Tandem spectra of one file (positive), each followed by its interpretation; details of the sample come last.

{"title": "F1", "parentMz": 158.1541, "msms": {"102.0917": [218, "C5H12NO+ (loss of C4H8)"], "115.0544": 48, "129.0703": 34, "141.0702": 77, "158.1542": [999, "C9H20NO+ precursor"]}}
Interpretation: Ion C9H20NO+, likely [M+H]+ of C9H19NO; structure open. Elutes at 8.8 min.

{"title": "F2", "parentMz": 317.2110, "msms": {"91.0545": [182, "C7H7+"], "105.0700": [332, "C8H9+"], "107.0859": [224, "C8H11+"], "109.1014": [188, "C8H13+"], "119.0864": 249, "121.0651": [355, "C8H9O+"], "127.1122": [421, "C8H15O+"], "129.0702": [184, "C10H9+"], "131.0859": 282, "133.1021": 190, "143.0862": 374, "145.1010": 413, "147.0810": [185, "C10H11O+"], "155.0857": 230, "157.1013": 362, "158.1546": 999, "159.1172": [181, "C12H15+"], "169.1013": 236, "171.1169": 274, "173.0966": [189, "C12H13O+"], "183.1174": 246, "185.1332": 181, "195.1173": 187, "197.1323": 175, "213.1277": [195, "C15H17O+"], "299.2012": [428, "C20H27O2+ (loss of H2O)"], "315.1961": 218, "317.2114": [832, "C20H29O3+ precursor"]}}
Interpretation: Composition C20H29O3+; not identified further. Elutes at 8.9 min.

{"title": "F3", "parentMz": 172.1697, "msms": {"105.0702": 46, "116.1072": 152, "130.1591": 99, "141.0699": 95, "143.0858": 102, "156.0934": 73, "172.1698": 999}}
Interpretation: Ion C10H22NO+, likely [M+H]+ of C10H21NO; structure open. Elutes at 9.0 min.

{"title": "F4", "parentMz": 483.2949, "msms": {"81.0698": [57, "C6H9+"], "95.0859": [42, "C7H11+"], "109.1014": [101, "C8H13+"], "119.0859": [67, "C9H11+"], "121.1014": [49, "C9H13+"], "123.1167": [55, "C9H15+"], "127.1118": [166, "C8H15O+"], "133.1011": [104, "C10H13+"], "143.0857": 95, "145.1011": 97, "157.1012": 144, "161.0961": 141, "171.1169": 73, "175.1118": [54, "C12H15O+"], "185.1329": 41, "187.1496": 44, "197.1322": 239, "211.1484": [49, "C16H19+"], "215.1429": [169, "C15H19O+"], "265.1953": [42, "C20H25+"], "283.2057": 667, "301.2163": [999, "C20H29O2+"], "319.2266": [321, "C20H31O3+"], "327.2325": 216}}
Interpretation: Ion formula probably C26H43O8+. Elutes at 10.7 min.

{"title": "F5", "parentMz": 301.2160, "msms": {"91.0542": [110, "C7H7+"], "95.0850": [81, "C7H11+"], "105.0699": [176, "C8H9+"], "109.1008": [177, "C8H13+"], "121.0645": [162, "C8H9O+"], "127.1112": [90, "C8H15O+"], "129.0704": [106, "C10H9+"], "131.0851": 160, "143.0847": 205, "145.1010": 255, "147.0797": [76, "C10H11O+"], "155.0857": 129, "157.1013": 272, "159.1178": 116, "161.0953": 73, "169.1004": 170, "173.0961": [112, "C12H13O+"], "175.1116": [69, "C12H15O+"], "183.1171": 125, "185.1322": 113, "195.1163": 76, "197.1323": 153, "201.1266": [71, "C14H17O+"], "213.1260": [65, "C15H17O+ (loss of C5H12O)"], "215.1430": [271, "C15H19O+ (loss of C5H10O)"], "227.1421": [51, "C16H19O+ (loss of C4H10O)"], "299.2001": 287, "301.2165": [999, "C20H29O2+ precursor"]}}
Interpretation: Composition C20H29O2+; not identified further. Elutes at 11.1 min.

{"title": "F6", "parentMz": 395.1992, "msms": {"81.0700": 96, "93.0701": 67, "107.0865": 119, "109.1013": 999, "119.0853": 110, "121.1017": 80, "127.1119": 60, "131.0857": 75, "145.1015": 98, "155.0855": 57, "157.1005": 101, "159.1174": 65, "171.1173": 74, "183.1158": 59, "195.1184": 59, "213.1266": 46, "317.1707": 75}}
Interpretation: Low-mass fragments fit 127.1119 C8H15O+, 121.1017 C9H13+, 119.0853 C9H11+, 109.1013 C8H13+, 93.0701 C7H9+, 81.0700 C6H9+. No formula scored well. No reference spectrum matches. Elutes at 11.6 min.

{"title": "F7", "parentMz": 267.1723, "msms": {"98.9843": [999, "H4O4P+"], "155.0473": [132, "C4H12O4P+"], "183.1181": 47, "209.1331": 54, "265.1940": 147}}
Interpretation: [M+H]+ of C12H27O4P; best candidate, uncertain: Tributyl phosphate, CCCCOP(=O)(OCCCC)OCCCC. Class: Organic phosphoric acids and derivatives. Elutes at 12.3 min.
Possible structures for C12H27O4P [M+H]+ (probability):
Tributyl phosphate, CCCCOP(=O)(OCCCC)OCCCC, p=63%
Triisobutyl phosphate, CC(C)COP(=O)(OCC(C)C)OCC(C)C, p=4%
none of these, p=33%

{"title": "F8", "parentMz": 329.2114, "msms": {"109.1004": [48, "C8H13+"], "131.0863": 58, "187.1116": [999, "C13H15O+"], "213.1268": [218, "C15H17O+"], "329.2104": [377, "C21H29O3+ precursor"]}}
Interpretation: Ion C21H29O3+, likely [M+H]+ of C21H28O3; structure open. Class: Prenol lipids. Elutes at 14.0 min.
Possible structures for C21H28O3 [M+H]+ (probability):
CCC1(C(=O)O)CCCC2(C)c3ccc(C(C)C)cc3C(=O)CC12, p=37%
none of these, p=63%

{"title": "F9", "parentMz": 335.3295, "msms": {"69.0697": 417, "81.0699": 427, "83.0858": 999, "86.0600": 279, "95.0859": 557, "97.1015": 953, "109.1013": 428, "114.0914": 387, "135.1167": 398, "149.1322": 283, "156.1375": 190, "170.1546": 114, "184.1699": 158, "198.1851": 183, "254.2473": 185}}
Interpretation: Low-mass fragments fit 149.1322 C11H17+, 135.1167 C10H15+, 114.0914 C6H12NO+, 109.1013 C8H13+, 97.1015 C7H13+, 95.0859 C7H11+, 86.0600 C4H8NO+, 83.0858 C6H11+, 81.0699 C6H9+, 69.0697 C5H9+. No formula scored well. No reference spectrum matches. Elutes at 19.0 min.

{"title": "F10", "parentMz": 419.3163, "msms": {"85.1016": [290, "C6H13+"], "127.1488": 215, "149.0239": [999, "C8H5O3+"], "322.1927": 45}}
Interpretation: Ion C26H43O4+, likely [M+H]+ of C26H42O4; structure open. Class: Benzene and substituted derivatives. Elutes at 19.7 min.
Possible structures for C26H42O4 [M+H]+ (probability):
Diisononyl phthalate, CC(C)CCCCCCOC(=O)c1ccccc1C(=O)OCCCCCCC(C)C, p=30%
Bis(3,5,5-trimethylhexyl) phthalate, CC(CCOC(=O)c1ccccc1C(=O)OCCC(C)CC(C)(C)C)CC(C)(C)C, p=5%
Dinonyl phthalate, CCCCCCCCCOC(=O)c1ccccc1C(=O)OCCCCCCCCC, p=4%
none of these, p=61%

{"title": "F11", "parentMz": 433.3322, "msms": {"71.0857": [198, "C5H11+"], "85.1017": [520, "C6H13+"], "98.9849": 131, "127.1487": [194, "C9H19+"], "149.0237": [999, "C8H5O3+"], "167.0713": 50}}
Interpretation: Ion C27H45O4+, likely [M+H]+ of C27H44O4; structure open. Class: Benzene and substituted derivatives. Elutes at 20.1 min.
Possible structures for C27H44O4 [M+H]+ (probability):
CC(C)CCCCCCCOC(=O)c1ccccc1C(=O)OCCCCCCC(C)C, p=14%
2-O-decyl 1-O-nonyl benzene-1,2-dicarboxylate, CCCCCCCCCCOC(=O)c1ccccc1C(=O)OCCCCCCCCC, p=9%
none of these, p=77%

{"title": "F12", "parentMz": 611.3660, "msms": {"311.0834": 42, "387.1137": [287, "C24H20O3P+"], "443.1776": [735, "C28H28O3P+"], "499.2395": [743, "C32H36O3P+"], "555.3009": [281, "C36H44O3P+ (loss of C4H8)"], "611.3629": [999, "C40H52O3P+ precursor"]}}
Interpretation: Ion formula probably C40H52O3P+. Class: Benzene and substituted derivatives. Elutes at 20.5 min.
Possible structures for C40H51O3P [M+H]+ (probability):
CC(C)(C)c1ccc(OP(Oc2ccc(-c3ccccc3)cc2)Oc2ccc(C(C)(C)C)cc2C(C)(C)C)c(C(C)(C)C)c1 (in silico), p=10%
none of these, p=90%

{"title": "F13", "parentMz": 383.3318, "msms": {"81.0703": [428, "C6H9+"], "83.0866": 66, "95.0862": [174, "C7H11+"], "107.0497": [152, "C7H7O+"], "109.1022": 94, "121.1015": [41, "C9H13+"], "135.1178": 74, "157.1012": 74, "383.3314": [999, "C27H43O+ precursor"]}}
Interpretation: Ion C27H43O+, likely [M+H]+ of C27H42O; structure open. Elutes at 20.8 min.
Possible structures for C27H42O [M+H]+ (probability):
3,5-cholestadien-7-one, CC(C)CCCC(C)C1CCC2C3C(=O)C=C4C=CCCC4(C)C3CCC12C, p=20%
CC(C)CCCC(C)C1CCC2C3=CC=C4CC(=O)CCC4(C)C3CCC21C, p=12%
CC(C)CCCC(C)C1CCC2C3=CC(=O)C45CC4CCC5(C)C3CCC21C, p=11%
CC(C)CCCC(C)C1CCC2C3C(C=O)=C4C=CCCC4(C)C3CCC12C, p=6%
CC(C)CCCC(C)C1CCC2C3=CC(=O)C4CC=CCC4(C)C3CCC21C, p=6%
none of these, p=45%

{"title": "F14", "parentMz": 338.3425, "msms": {"69.0704": [82, "C5H9+"], "81.0704": [124, "C6H9+"], "83.0863": [182, "C6H11+"], "95.0861": [131, "C7H11+"], "97.1020": 186, "114.0918": [82, "C6H12NO+"], "135.1179": 52, "149.1332": 39, "184.1700": [21, "C11H22NO+"], "226.2176": 26, "268.2636": [26, "C17H34NO+ (loss of C5H10)"], "303.3050": [72, "C22H39+ (loss of H2O + NH3)"], "321.3162": [211, "C22H41O+ (loss of NH3)"], "338.3430": [999, "C22H44NO+ precursor"]}}
Interpretation: A weak lead: FA 22:1 amide, C22H43NO, [M+H]+. Elutes at 21.7 min.

{"title": "F15", "parentMz": 338.3423, "msms": {"69.0702": [95, "C5H9+"], "81.0703": [107, "C6H9+"], "83.0860": [194, "C6H11+"], "95.0862": [112, "C7H11+"], "97.1015": [176, "C7H13+"], "111.0814": 65, "114.0916": [91, "C6H12NO+"], "125.0971": 35, "135.1178": 64, "149.1329": [37, "C11H17+"], "163.1483": [28, "C12H19+"], "212.2011": [25, "C13H26NO+"], "268.2625": [26, "C17H34NO+ (loss of C5H10)"], "321.3154": [169, "C22H41O+ (loss of NH3)"], "338.3417": [999, "C22H44NO+ precursor"]}}
Interpretation: A weak lead: FA 22:1 amide, C22H43NO, [M+H]+. Elutes at 22.5 min.

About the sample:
MS platform: impact II
Preparation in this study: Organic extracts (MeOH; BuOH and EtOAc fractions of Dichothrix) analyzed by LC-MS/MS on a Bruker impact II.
Run type: standard
Material: dictyol B acetate
Dataset: Sea Urchin Feeding studies
Repository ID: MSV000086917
